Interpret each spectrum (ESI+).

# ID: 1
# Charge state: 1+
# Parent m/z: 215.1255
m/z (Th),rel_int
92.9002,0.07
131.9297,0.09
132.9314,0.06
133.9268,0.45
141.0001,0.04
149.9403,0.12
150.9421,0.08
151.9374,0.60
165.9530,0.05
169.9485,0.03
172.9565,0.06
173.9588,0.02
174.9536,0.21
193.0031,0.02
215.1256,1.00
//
Tentative composition C9H20NaO4+. This ion alone may not settle the call. Some main peaks are unassigned, so the spectrum may be mixed. RT = 2.2 min

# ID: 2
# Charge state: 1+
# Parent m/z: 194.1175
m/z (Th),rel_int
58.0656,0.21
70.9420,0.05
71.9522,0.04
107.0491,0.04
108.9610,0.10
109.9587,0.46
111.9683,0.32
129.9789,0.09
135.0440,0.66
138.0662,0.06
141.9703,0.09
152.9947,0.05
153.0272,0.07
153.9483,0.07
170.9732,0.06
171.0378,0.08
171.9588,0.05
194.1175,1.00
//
C11H16NO2+; most likely C11H15NO2 as [M+H]+. No structure assigned. RT = 2.1 min

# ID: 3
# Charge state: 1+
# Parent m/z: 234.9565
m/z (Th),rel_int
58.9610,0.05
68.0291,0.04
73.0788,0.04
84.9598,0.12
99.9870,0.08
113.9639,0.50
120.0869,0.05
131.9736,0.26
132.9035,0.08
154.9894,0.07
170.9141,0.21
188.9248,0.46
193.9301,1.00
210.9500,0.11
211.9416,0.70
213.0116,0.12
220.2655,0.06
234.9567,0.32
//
Likely inorganic or metal-containing ion. Confidence 0.80. RT = 2.1 min

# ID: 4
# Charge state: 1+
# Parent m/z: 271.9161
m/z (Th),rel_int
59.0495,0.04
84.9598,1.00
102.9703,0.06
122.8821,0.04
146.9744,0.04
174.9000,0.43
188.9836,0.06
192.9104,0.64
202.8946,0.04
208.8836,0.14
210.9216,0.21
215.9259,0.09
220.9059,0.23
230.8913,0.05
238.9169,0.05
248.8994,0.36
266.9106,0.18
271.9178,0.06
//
Likely inorganic or metal-containing ion. Confidence 0.80. RT = 2.2 min

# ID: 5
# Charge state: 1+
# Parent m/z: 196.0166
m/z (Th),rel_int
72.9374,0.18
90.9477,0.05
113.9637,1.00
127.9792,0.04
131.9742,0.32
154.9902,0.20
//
Likely inorganic or metal-containing ion. Confidence 0.80. RT = 2.2 min

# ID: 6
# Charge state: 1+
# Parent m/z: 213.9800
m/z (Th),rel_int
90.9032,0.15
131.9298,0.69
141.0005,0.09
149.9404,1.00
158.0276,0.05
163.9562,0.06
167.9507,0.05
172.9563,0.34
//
Likely inorganic or metal-containing ion. Confidence 0.80. RT = 2.2 min

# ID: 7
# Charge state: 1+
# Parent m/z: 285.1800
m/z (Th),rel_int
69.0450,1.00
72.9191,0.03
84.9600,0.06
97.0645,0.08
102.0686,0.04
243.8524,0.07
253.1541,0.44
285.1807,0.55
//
Losses from the precursor: CH4O to 253.1541. By mass alone: 69.0450 C3H5N2+. Ranked ion formulas (unconfirmed): C14H25N2O4+ (68% of fragment height). RT = 2.2 min

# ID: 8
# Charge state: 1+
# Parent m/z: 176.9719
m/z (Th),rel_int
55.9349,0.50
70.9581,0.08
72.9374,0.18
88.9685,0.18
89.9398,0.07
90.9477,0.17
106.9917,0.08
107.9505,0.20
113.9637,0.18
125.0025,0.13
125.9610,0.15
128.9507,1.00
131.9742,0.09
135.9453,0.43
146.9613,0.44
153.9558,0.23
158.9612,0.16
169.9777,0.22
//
Likely inorganic or metal-containing ion. Confidence 0.80. RT = 2.2 min

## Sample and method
Acquired on: Q Exactive
Run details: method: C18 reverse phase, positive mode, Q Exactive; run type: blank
Title: ONR Primary - plasma
Repository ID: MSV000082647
